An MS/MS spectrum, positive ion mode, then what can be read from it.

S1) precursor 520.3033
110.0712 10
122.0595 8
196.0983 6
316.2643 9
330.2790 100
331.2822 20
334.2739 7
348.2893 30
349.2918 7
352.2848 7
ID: Best ion formula, uncertain: C25H47NO8P+. This ion alone may not settle the call. Retention 11.6 min.
Assigned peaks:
m/z 122.0595 C7H8NO+
m/z 316.2643 C21H34NO+
m/z 330.2790 C22H36NO+
m/z 334.2739 C21H36NO2+
m/z 348.2893 C22H38NO2+
m/z 352.2848 C21H38NO3+

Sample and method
Sample origin: Pseudoalteromonas
MS platform: impact II
This injection: extract: fresh (wet) material; material: bacterial culture from coral isolate
MassIVE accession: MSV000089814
